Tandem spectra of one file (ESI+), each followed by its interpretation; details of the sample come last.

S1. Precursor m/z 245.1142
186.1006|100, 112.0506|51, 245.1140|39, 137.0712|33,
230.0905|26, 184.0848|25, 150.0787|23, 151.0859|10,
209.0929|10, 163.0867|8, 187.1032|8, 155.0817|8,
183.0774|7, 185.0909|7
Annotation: Likely Palythine, COC1=C(NCC(=O)O)CC(O)(CO)CC1=N (C10H16N2O5, [M+H]+). Likely class: Carboxylic acids and derivatives. Confidence 0.81. Elutes at 0.6 min.
Peak formulas, by exact mass: 137.0712: C7H9N2O+; 150.0787: C8H10N2O+•; 151.0859: C8H11N2O+ (loss of C2H6O4); 155.0817: C7H11N2O2+ (loss of C3H6O3); 163.0867: C9H11N2O+ (loss of CH6O4); 184.0848: C8H12N2O3+•; 209.0929: C10H13N2O3+ (loss of 2 H2O); 230.0905: C9H14N2O5+•; 245.1140: C10H17N2O5+ precursor
Possible structures for C10H16N2O5 [M+H]+ (probability): Palythine, COC1=C(NCC(=O)O)CC(O)(CO)CC1=N: 0.81; other: 0.19

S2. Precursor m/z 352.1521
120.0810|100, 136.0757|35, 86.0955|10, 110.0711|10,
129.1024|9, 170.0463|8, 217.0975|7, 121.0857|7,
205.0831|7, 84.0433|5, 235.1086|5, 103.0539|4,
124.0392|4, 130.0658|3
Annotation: Tentatively Phe-Asp-Ala, CC(NC(=O)C(CC(=O)O)NC(=O)C(N)Cc1ccccc1)C(=O)O or a related isomer (C16H21N3O6, [M+H]+). Confidence 0.70. Elutes at 3.2 min.
Peak formulas, by exact mass: 86.0955: C5H12N+; 110.0711: C5H8N3+; 120.0810: C8H10N+; 129.1024: C6H13N2O+; 136.0757: C8H10NO+; 217.0975: C12H13N2O2+; 235.1086: C12H15N2O3+
Possible structures for C16H21N3O6 [M+H]+ (probability): Phe-Asp-Ala, CC(NC(=O)C(CC(=O)O)NC(=O)C(N)Cc1ccccc1)C(=O)O: 0.70; other: 0.30

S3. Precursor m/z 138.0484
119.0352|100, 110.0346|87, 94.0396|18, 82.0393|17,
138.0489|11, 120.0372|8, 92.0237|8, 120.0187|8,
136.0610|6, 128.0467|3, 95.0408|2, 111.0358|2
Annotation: Unknown. Elutes at 1.0 min.

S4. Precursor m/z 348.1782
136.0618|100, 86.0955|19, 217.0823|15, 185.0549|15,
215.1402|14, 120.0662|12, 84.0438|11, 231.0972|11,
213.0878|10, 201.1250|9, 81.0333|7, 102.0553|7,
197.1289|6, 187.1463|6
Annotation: Small ions: 120.0662 C4H10NO3+, 102.0553 C4H8NO2+, 86.0955 C5H12N+, 84.0438 C4H6NO+. Commonly read as 86.0955 (leucine or isoleucine immonium), though other structures fit. Elutes at 1.1 min.

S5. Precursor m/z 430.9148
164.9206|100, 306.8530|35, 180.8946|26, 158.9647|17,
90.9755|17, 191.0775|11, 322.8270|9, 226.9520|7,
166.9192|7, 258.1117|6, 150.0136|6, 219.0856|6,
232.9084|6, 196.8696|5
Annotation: Reads as inorganic or metal-containing ion. Confidence 0.80. Elutes at 0.5 min.

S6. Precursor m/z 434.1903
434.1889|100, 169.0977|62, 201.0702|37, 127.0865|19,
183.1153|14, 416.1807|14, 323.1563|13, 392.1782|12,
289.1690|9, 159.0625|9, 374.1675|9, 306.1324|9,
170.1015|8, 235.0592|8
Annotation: Best ion formula, uncertain: C17H32N5O4S2+. Confidence 0.53. Elutes at 1.3 min.
Peak formulas, by exact mass: 127.0865: C6H11N2O+; 169.0977: C8H13N2O2+; 235.0592: C10H9N3O4+•; 289.1690: C12H25N4O2S+; 323.1563: C12H27N4O2S2+; 374.1675: C15H28N5O2S2+ (loss of C2H4O2); 392.1782: C15H30N5O3S2+ (loss of C2H2O); 434.1889: C17H32N5O4S2+ precursor

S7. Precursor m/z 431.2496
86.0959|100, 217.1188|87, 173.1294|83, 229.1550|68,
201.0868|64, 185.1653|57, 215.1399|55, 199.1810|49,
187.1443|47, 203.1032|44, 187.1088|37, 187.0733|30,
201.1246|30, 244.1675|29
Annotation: C19H35N4O7+; most likely C19H34N4O7 as [M+H]+. No structure assigned. A better scan would help confirm this. Confidence 0.81. Elutes at 3.3 min.
Peak formulas, by exact mass: 86.0959: C5H12N+; 185.1653: C10H21N2O+; 187.0733: C10H9N3O+•; 187.1443: C9H19N2O2+; 199.1810: C11H23N2O+; 201.0868: C8H13N2O4+; 203.1032: C8H15N2O4+; 215.1399: C10H19N2O3+; 217.1188: C9H17N2O4+; 229.1550: C11H21N2O3+

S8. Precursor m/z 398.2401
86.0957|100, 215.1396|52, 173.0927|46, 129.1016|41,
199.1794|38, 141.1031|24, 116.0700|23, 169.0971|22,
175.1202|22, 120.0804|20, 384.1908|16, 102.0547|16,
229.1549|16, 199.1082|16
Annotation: Small ions: 169.0971 C8H13N2O2+, 120.0804 C8H10N+, 116.0700 C5H10NO2+, 102.0547 C4H8NO2+, 86.0957 C5H12N+. Commonly read as 120.0804 (phenylalanine immonium), 86.0957 (leucine or isoleucine immonium), though other structures fit. Tentative formulas, best first: C18H32N5O5+ (score 0.10, explains 84%). Elutes at 3.5 min.

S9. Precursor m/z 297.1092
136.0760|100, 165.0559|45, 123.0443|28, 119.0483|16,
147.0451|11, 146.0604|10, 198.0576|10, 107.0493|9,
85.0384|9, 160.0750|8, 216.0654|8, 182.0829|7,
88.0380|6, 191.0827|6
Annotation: Tentatively Aspartyltyrosine, NC(CC(=O)O)C(=O)NC(Cc1ccc(O)cc1)C(=O)O or a related isomer (C13H16N2O6, [M+H]+). Likely class: Carboxylic acids and derivatives. Confidence 0.70. Elutes at 1.3 min.
Peak formulas, by exact mass: 107.0493: C7H7O+; 119.0483: C8H7O+; 123.0443: C7H7O2+; 136.0760: C8H10NO+; 146.0604: C9H8NO+; 160.0750: C10H10NO+; 216.0654: C12H10NO3+ (loss of CH7NO3)
Possible structures for C13H16N2O6 [M+H]+ (probability): Aspartyltyrosine, NC(CC(=O)O)C(=O)NC(Cc1ccc(O)cc1)C(=O)O: 0.70; NC(CC(=O)NC(Cc1ccc(O)cc1)C(=O)O)C(=O)O: 0.03; other: 0.27

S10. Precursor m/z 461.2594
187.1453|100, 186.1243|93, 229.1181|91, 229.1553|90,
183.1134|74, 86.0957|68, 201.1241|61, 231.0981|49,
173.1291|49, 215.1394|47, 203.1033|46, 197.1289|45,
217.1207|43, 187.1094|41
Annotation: C20H37N4O8+; most likely C20H36N4O8 as [M+H]+. No structure assigned. A better scan would help confirm this. Confidence 0.71. Elutes at 3.4 min.
Peak formulas, by exact mass: 86.0957: C5H12N+; 173.1291: C8H17N2O2+; 183.1134: C9H15N2O2+; 186.1243: C8H16N3O2+; 187.1094: C11H13N3+•; 197.1289: C10H17N2O2+; 201.1241: C9H17N2O3+; 203.1033: C8H15N2O4+; 215.1394: C10H19N2O3+; 217.1207: C12H15N3O+•; 229.1181: C10H17N2O4+; 229.1553: C11H21N2O3+; 231.0981: C9H15N2O5+
Possible structures for C20H36N4O8 [M+H]+ (probability): CC(C)CC(NC(=O)C(CCC(=O)O)NC(=O)C(NC(=O)C(N)C(C)C)C(C)O)C(=O)O (in silico): 0.06; CCC(C)C(NC(=O)C(CCC(=O)O)NC(=O)C(NC(=O)C(N)C(C)C)C(C)O)C(=O)O (in silico): 0.04; other: 0.90

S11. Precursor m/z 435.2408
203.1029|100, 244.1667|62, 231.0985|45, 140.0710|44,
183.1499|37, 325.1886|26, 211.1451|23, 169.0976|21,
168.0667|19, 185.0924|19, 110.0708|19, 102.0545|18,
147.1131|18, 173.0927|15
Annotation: Reads as magnesium adduct ion (MgC15H38N3O8Na+). Confidence 0.59. Elutes at 3.3 min.

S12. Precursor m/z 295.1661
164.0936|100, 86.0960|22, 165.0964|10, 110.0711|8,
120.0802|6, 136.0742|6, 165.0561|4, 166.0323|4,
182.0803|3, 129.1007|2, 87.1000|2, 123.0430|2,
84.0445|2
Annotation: [M+H]+ of C15H22N2O4; probably H-Leu-Tyr-OH, CC(C)CC(N)C(=O)NC(Cc1ccc(O)cc1)C(=O)O or a near isomer. Confidence 0.71. Elutes at 3.1 min.
Peak formulas, by exact mass: 86.0960: C5H12N+; 120.0802: C8H10N+; 164.0936: C9H12N2O+•
Possible structures for C15H22N2O4 [M+H]+ (probability): H-Leu-Tyr-OH, CC(C)CC(N)C(=O)NC(Cc1ccc(O)cc1)C(=O)O: 0.15; Ile-Tyr, CCC(C)C(N)C(=O)NC(Cc1ccc(O)cc1)C(=O)O: 0.08; 2-(6-aminohexanoylamino)-3-(4-hydroxyphenyl)propanoic acid, NCCCCCC(=O)NC(Cc1ccc(O)cc1)C(=O)O: 0.04; other: 0.73

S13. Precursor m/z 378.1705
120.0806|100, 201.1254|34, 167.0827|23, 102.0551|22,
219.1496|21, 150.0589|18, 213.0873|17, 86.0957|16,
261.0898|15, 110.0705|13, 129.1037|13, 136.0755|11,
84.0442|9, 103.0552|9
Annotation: Tentatively Val-Glu-Met, CSCCC(NC(=O)C(CCC(=O)O)NC(=O)C(N)C(C)C)C(=O)O or a related isomer (C15H27N3O6S, [M+H]+). A better scan would help confirm this. Confidence 0.52. Elutes at 3.2 min.
Peak formulas, by exact mass: 84.0442: C4H6NO+; 86.0957: C5H12N+; 102.0551: C4H8NO2+; 110.0705: C5H8N3+; 120.0806: C8H10N+; 136.0755: C8H10NO+; 150.0589: C5H12NO2S+; 201.1254: C12H15N3+•; 213.0873: C9H13N2O4+; 219.1496: C13H19N2O+; 261.0898: C10H17N2O4S+
Possible structures for C15H27N3O6S [M+H]+ (probability): Val-Glu-Met, CSCCC(NC(=O)C(CCC(=O)O)NC(=O)C(N)C(C)C)C(=O)O: 0.36; Glu-Val-Met, CSCCC(NC(=O)C(NC(=O)C(N)CCC(=O)O)C(C)C)C(=O)O: 0.03; other: 0.61

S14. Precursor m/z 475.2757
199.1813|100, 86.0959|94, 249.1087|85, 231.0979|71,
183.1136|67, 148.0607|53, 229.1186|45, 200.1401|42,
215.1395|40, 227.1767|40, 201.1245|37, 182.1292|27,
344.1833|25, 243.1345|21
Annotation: C21H39N4O8+; most likely C21H38N4O8 as [M+H]+. No structure assigned. A better scan would help confirm this. Confidence 0.82. Elutes at 3.4 min.
Peak formulas, by exact mass: 86.0959: C5H12N+; 148.0607: C5H10NO4+; 182.1292: C9H16N3O+; 183.1136: C9H15N2O2+; 199.1813: C11H23N2O+; 215.1395: C10H19N2O3+; 229.1186: C10H17N2O4+; 231.0979: C9H15N2O5+; 243.1345: C11H19N2O4+; 249.1087: C9H17N2O6+
Possible structures for C21H38N4O8 [M+H]+ (probability): CCC(C)C(N)C(=O)NC(CC(C)C)C(=O)NC(C(=O)NC(CCC(=O)O)C(=O)O)C(C)O: 0.12; CCC(C)C(N)C(=O)NC(C(=O)NC(C(=O)NC(CCC(=O)O)C(=O)O)C(C)O)C(C)CC (in silico): 0.06; other: 0.82

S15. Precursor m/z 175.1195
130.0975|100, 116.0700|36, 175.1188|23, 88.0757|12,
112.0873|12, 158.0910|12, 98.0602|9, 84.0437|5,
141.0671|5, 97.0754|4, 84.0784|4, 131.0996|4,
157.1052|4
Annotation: Likely Arginine, NC(N)=NCCCC(N)C(=O)O (C6H14N4O2, [M+H]+). Likely class: Carboxylic acids and derivatives. Confidence 0.90. Elutes at 0.6 min.
Peak formulas, by exact mass: 84.0437: C4H6NO+ (loss of C2H9N3O); 88.0757: C4H10NO+ (loss of C2H5N3O); 97.0754: C5H9N2+ (loss of CH6N2O2); 98.0602: C5H8NO+ (loss of CH7N3O); 112.0873: C5H10N3+ (loss of CH5NO2); 116.0700: C5H10NO2+ (*CCCC(N)C(=O)O); 130.0975: C5H12N3O+ (loss of CH3NO); 175.1188: C6H15N4O2+ precursor
Possible structures for C6H14N4O2 [M+H]+ (probability): Arginine, NC(N)=NCCCC(N)C(=O)O: 0.90; other: 0.10

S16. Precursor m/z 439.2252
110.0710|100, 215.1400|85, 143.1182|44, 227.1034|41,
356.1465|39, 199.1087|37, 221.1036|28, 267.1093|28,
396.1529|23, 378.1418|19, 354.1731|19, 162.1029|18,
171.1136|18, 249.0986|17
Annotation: Small ions: 143.1182 C7H15N2O+, 110.0710 C5H8N3+. Commonly read as 110.0710 (histidine immonium), though other structures fit. Elutes at 3.3 min.

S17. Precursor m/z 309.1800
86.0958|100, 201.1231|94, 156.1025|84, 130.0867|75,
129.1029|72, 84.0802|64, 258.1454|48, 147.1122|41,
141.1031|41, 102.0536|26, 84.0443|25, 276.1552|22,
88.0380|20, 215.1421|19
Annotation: Small ions: 156.1025 C8H14NO2+, 147.1122 C6H15N2O2+, 130.0867 C6H12NO2+, 129.1029 C6H13N2O+, 86.0958 C5H12N+, 84.0802 C5H10N+, 84.0443 C4H6NO+. Commonly read as 86.0958 (leucine or isoleucine immonium), 84.0802 (lysine or pipecolate immonium), 84.0443 (glutamate or glutamine fragment), though other structures fit. Tentative formulas, best first: C16H25N2O4+ (score 0.10, explains 71%). Elutes at 3.3 min.

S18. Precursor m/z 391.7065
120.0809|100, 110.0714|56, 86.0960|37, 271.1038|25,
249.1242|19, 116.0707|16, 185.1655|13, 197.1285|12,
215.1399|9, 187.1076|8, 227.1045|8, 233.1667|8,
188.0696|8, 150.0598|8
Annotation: Small ions: 120.0809 C8H10N+, 116.0707 C5H10NO2+, 86.0960 C5H12N+. Commonly read as 120.0809 (phenylalanine immonium), 86.0960 (leucine or isoleucine immonium), though other structures fit. Elutes at 3.5 min.

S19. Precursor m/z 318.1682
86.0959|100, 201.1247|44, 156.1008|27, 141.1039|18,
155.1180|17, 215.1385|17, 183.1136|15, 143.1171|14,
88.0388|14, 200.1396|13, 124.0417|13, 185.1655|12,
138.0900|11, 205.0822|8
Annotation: C13H24N3O6+; most likely C13H23N3O6 as [M+H]+. No structure assigned. A better scan would help confirm this. Confidence 0.85. Elutes at 1.8 min.
Peak formulas, by exact mass: 86.0959: C5H12N+; 88.0388: C3H6NO2+; 143.1171: C7H15N2O+; 155.1180: C8H15N2O+; 156.1008: C8H14NO2+; 183.1136: C9H15N2O2+; 185.1655: C10H21N2O+; 200.1396: C9H18N3O2+; 205.0822: C7H13N2O5+; 215.1385: C10H19N2O3+
Possible structures for C13H23N3O6 [M+H]+ (probability): Gly-Leu-Glu, CC(C)CC(NC(=O)CN)C(=O)NC(CCC(=O)O)C(=O)O: 0.06; Leu-Gly-Glu, CC(C)CC(N)C(=O)NCC(=O)NC(CCC(=O)O)C(=O)O: 0.06; Leu-Asp-Ala, CC(C)CC(N)C(=O)NC(CC(=O)O)C(=O)NC(C)C(=O)O: 0.04; Gly-Ile-Glu, CCC(C)C(NC(=O)CN)C(=O)NC(CCC(=O)O)C(=O)O: 0.03; other: 0.81

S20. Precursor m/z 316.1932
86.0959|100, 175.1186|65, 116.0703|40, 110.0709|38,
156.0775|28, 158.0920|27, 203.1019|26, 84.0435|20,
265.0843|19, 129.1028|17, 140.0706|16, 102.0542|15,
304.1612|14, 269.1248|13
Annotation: Small ions: 140.0706 C7H10NO2+, 116.0703 C5H10NO2+, 110.0709 C5H8N3+, 102.0542 C4H8NO2+, 86.0959 C5H12N+, 84.0435 C4H6NO+. Commonly read as 110.0709 (histidine immonium), 86.0959 (leucine or isoleucine immonium), 84.0435 (glutamate or glutamine fragment), though other structures fit. Elutes at 3.2 min.

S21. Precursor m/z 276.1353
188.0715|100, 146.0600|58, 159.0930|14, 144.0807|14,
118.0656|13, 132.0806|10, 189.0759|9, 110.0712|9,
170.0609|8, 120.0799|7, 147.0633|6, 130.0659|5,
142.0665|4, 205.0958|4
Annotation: [M+H]+ of C14H17N3O3; probably Alanyl-tryptophan, CC(N)C(=O)NC(Cc1c[nH]c2ccccc12)C(=O)O or a near isomer. Likely class: Carboxylic acids and derivatives. Confidence 0.71. Elutes at 3.4 min.
Peak formulas, by exact mass: 110.0712: C5H8N3+; 118.0656: C8H8N+; 120.0799: C8H10N+; 130.0659: C9H8N+; 132.0806: C9H10N+; 144.0807: C10H10N+; 146.0600: C9H8NO+; 188.0715: C11H10NO2+ (loss of C3H8N2O)
Possible structures for C14H17N3O3 [M+H]+ (probability): Alanyl-tryptophan, CC(N)C(=O)NC(Cc1c[nH]c2ccccc12)C(=O)O: 0.71; other: 0.29

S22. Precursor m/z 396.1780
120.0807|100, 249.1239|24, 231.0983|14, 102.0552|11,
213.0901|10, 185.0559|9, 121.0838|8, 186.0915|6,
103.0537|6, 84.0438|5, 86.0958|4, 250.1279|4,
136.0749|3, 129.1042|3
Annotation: Tentatively Phe-Glu-Thr, CC(O)C(NC(=O)C(CCC(=O)O)NC(=O)C(N)Cc1ccccc1)C(=O)O or a related isomer (C18H25N3O7, [M+H]+). Confidence 0.52. Elutes at 3.2 min.
Peak formulas, by exact mass: 84.0438: C4H6NO+; 102.0552: C4H8NO2+; 103.0537: C8H7+; 120.0807: C8H10N+; 185.0559: C7H9N2O4+; 186.0915: C12H12NO+; 213.0901: C14H13O2+; 231.0983: C9H15N2O5+; 249.1239: C13H17N2O3+
Possible structures for C18H25N3O7 [M+H]+ (probability): Phe-Glu-Thr, CC(O)C(NC(=O)C(CCC(=O)O)NC(=O)C(N)Cc1ccccc1)C(=O)O: 0.40; Glu-Phe-Thr, CC(O)C(NC(=O)C(Cc1ccccc1)NC(=O)C(N)CCC(=O)O)C(=O)O: 0.20; other: 0.40

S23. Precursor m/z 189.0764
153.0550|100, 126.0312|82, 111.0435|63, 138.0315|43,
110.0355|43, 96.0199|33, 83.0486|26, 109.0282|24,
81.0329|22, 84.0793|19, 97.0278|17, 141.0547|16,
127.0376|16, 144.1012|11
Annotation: Losses from the precursor: 2 H2O to 153.0550. Small ions: 141.0547 C7H9O3+. Elutes at 0.9 min.

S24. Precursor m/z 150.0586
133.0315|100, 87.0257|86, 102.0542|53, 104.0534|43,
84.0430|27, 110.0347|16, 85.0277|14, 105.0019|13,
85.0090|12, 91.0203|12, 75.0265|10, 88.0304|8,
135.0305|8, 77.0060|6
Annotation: Tentatively Methionine, CSCCC(N)C(=O)O (C5H11NO2S, [M+H]+). Likely class: Carboxylic acids and derivatives. Confidence 0.62. Elutes at 0.8 min.
Peak formulas, by exact mass: 75.0265: C3H7S+ (loss of C2H5NO2); 77.0060: C2H5OS+ (loss of C3H7NO); 85.0277: C4H5O2+ (loss of CH7NS); 87.0257: C4H7S+ (loss of CH5NO2); 91.0203: C3H7OS+ (loss of C2H5NO); 102.0542: C4H8NO2+ (loss of CH4S); 104.0534: C4H10NS+ (loss of CH2O2); 133.0315: C5H9O2S+ (loss of NH3)
Possible structures for C5H11NO2S [M+H]+ (probability): Methionine, CSCCC(N)C(=O)O: 0.62; other: 0.38

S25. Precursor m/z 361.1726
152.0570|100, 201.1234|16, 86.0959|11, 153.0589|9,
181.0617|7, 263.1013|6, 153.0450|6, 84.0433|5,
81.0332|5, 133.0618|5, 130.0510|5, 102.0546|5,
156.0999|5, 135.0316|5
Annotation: C14H25N4O7+; most likely C14H24N4O7 as [M+H]+. No structure assigned. A better scan would help confirm this. Confidence 0.83. Elutes at 1.1 min.
Peak formulas, by exact mass: 81.0332: C5H5O+; 86.0959: C5H12N+; 102.0546: C4H8NO2+; 152.0570: C7H8N2O2+•; 201.1234: C9H17N2O3+; 263.1013: C13H15N2O4+ (loss of CH10N2O3)

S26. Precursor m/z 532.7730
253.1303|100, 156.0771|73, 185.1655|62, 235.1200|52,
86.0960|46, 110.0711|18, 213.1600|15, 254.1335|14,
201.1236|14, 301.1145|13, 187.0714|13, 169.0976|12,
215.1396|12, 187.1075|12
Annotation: Small ions: 110.0711 C5H8N3+, 86.0960 C5H12N+. Commonly read as 110.0711 (histidine immonium), 86.0960 (leucine or isoleucine immonium), though other structures fit. Elutes at 3.4 min.

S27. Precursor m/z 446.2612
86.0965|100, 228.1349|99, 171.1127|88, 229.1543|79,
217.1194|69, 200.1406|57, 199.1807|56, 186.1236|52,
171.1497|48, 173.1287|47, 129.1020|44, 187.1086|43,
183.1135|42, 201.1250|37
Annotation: C19H36N5O7+; most likely C19H35N5O7 as [M+H]+. No structure assigned. A better scan would help confirm this. Confidence 0.87. Elutes at 3.3 min.
Peak formulas, by exact mass: 86.0965: C5H12N+; 129.1020: C6H13N2O+; 171.1127: C8H15N2O2+; 171.1497: C9H19N2O+; 173.1287: C8H17N2O2+; 183.1135: C9H15N2O2+; 186.1236: C8H16N3O2+; 199.1807: C11H23N2O+; 201.1250: C12H15N3+•; 228.1349: C10H18N3O3+; 229.1543: C11H21N2O3+
Possible structures for C19H35N5O7 [M+H]+ (probability): CC(C)CC(NC(=O)C(NC(=O)C(N)CC(N)=O)C(C)C)C(=O)NC(C(=O)O)C(C)O (in silico): 0.07; CCC(C)C(NC(=O)C(NC(=O)C(N)CC(N)=O)C(C)C)C(=O)NC(C(=O)O)C(C)O (in silico): 0.04; other: 0.89

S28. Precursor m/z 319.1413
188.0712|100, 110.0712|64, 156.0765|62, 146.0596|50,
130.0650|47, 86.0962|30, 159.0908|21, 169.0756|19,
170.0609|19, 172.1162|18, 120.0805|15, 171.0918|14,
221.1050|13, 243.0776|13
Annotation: [M+H]+ of C15H18N4O4; probably Asn-Trp, NC(=O)CC(N)C(=O)NC(Cc1c[nH]c2ccccc12)C(=O)O or a near isomer. Likely class: Carboxylic acids and derivatives. Confidence 0.71. Elutes at 3.4 min.
Peak formulas, by exact mass: 86.0962: C5H12N+; 110.0712: C5H8N3+; 120.0805: C8H10N+; 130.0650: C9H8N+; 146.0596: C9H8NO+; 156.0765: C6H10N3O2+; 159.0908: C10H11N2+; 169.0756: C11H9N2+; 171.0918: C11H11N2+; 188.0712: C11H10NO2+; 221.1050: C12H15NO3+•
Possible structures for C15H18N4O4 [M+H]+ (probability): Asn-Trp, NC(=O)CC(N)C(=O)NC(Cc1c[nH]c2ccccc12)C(=O)O: 0.71; other: 0.29

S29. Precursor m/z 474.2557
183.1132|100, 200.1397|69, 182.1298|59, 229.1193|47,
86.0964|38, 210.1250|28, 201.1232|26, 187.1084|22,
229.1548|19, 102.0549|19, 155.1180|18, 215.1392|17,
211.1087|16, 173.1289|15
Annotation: C20H36N5O8+; most likely C20H35N5O8 as [M+H]+. No structure assigned. A better scan would help confirm this. Confidence 0.76. Elutes at 3.4 min.
Peak formulas, by exact mass: 86.0964: C5H12N+; 102.0549: C4H8NO2+; 155.1180: C8H15N2O+; 173.1289: C8H17N2O2+; 183.1132: C9H15N2O2+; 187.1084: C8H15N2O3+; 200.1397: C9H18N3O2+; 201.1232: C9H17N2O3+; 210.1250: C12H18O3+•; 211.1087: C10H15N2O3+; 215.1392: C10H19N2O3+; 229.1193: C10H17N2O4+; 229.1548: C11H21N2O3+

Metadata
Species: Kyphosus vaigiensis
MS platform: maXis
Preparation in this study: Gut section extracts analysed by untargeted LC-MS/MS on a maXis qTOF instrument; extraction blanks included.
This injection: treatment: mixed Sargassum and Gracilaria diet; setting: farmed; material: gut (foregut or midgut)
Title: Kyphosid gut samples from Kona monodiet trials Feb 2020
